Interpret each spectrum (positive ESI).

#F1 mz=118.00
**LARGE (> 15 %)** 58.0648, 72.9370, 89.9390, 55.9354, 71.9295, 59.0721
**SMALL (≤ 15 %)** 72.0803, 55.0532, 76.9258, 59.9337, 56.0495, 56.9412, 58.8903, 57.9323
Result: Likely inorganic or metal-containing ion. Retention time: 135 s.

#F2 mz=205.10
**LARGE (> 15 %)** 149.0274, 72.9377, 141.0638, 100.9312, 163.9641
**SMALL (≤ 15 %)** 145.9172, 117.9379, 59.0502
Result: Likely inorganic or metal-containing ion. This scan alone may not settle the call. Retention time: 135 s.

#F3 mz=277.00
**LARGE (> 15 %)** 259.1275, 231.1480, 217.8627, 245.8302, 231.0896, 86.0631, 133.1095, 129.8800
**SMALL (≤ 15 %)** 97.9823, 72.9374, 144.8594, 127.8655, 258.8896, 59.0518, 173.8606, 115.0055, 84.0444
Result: Likely inorganic or metal-containing ion. This scan alone may not settle the call. Retention time: 135 s.

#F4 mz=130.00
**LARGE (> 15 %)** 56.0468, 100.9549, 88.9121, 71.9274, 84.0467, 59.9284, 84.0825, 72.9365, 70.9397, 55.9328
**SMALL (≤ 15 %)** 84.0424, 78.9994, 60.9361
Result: Likely inorganic or metal-containing ion. This scan alone may not settle the call. Retention time: 135 s.

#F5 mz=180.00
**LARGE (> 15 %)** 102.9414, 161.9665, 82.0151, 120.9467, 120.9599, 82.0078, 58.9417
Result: Likely inorganic or metal-containing ion. This scan alone may not settle the call. Retention time: 135 s.

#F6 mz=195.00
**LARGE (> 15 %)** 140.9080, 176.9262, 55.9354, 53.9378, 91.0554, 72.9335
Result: Likely inorganic or metal-containing ion. This scan alone may not settle the call. Retention time: 135 s.

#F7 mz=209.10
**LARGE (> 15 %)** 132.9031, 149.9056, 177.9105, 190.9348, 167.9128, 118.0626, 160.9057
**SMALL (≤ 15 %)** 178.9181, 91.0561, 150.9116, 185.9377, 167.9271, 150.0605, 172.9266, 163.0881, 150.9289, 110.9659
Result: Likely inorganic or metal-containing ion. Retention time: 135 s.

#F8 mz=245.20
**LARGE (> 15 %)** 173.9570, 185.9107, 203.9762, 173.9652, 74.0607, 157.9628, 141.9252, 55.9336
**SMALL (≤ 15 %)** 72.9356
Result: Likely inorganic or metal-containing ion. This scan alone may not settle the call. Retention time: 135 s.

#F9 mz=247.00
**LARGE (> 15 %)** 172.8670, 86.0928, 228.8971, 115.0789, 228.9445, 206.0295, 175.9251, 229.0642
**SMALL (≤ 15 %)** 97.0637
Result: Likely inorganic or metal-containing ion. This scan alone may not settle the call. Retention time: 135 s.

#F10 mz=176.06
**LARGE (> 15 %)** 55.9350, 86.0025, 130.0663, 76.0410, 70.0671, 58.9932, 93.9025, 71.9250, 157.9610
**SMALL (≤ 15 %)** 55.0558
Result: Likely inorganic or metal-containing ion. This scan alone may not settle the call. Retention time: 136 s.

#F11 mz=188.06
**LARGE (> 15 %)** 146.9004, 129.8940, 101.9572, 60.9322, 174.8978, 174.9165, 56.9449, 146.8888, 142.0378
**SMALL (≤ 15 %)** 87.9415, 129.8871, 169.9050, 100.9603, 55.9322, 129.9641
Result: Likely inorganic or metal-containing ion. This scan alone may not settle the call. Retention time: 136 s.

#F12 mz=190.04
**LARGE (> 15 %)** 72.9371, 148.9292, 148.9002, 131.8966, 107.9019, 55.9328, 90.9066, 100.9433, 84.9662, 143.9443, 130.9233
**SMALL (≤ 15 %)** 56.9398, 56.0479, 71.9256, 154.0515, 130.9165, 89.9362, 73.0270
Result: Likely inorganic or metal-containing ion. Retention time: 136 s.

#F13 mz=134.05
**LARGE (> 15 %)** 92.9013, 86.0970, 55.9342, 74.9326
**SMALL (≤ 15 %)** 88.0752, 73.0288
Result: Likely inorganic or metal-containing ion. This scan alone may not settle the call. Retention time: 136 s.

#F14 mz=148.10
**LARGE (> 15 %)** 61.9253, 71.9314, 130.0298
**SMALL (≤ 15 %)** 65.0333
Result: Likely inorganic or metal-containing ion. This scan alone may not settle the call. Retention time: 136 s.

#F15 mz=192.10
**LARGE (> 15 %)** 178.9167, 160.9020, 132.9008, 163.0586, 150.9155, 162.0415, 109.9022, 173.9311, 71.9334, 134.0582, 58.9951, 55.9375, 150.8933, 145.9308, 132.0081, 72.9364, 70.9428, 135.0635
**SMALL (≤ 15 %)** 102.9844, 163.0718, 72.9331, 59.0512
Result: Likely inorganic or metal-containing ion. This scan alone may not settle the call. Retention time: 136 s.

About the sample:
Sample origin: Mus musculus
Acquired on: ABI Sciex 5600 TripleTOF
Study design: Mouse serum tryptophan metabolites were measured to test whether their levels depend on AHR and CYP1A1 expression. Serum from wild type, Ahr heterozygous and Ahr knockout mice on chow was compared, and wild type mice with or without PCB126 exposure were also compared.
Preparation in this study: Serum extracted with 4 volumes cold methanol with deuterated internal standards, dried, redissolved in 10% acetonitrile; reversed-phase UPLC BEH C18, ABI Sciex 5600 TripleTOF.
Sample: treatment: PCB126; genotype: wild type; material: serum; chromatography: Reversed phase; ACQUITY UPLC BEH C18 (100 x 2.1mm,1.7um)
Study: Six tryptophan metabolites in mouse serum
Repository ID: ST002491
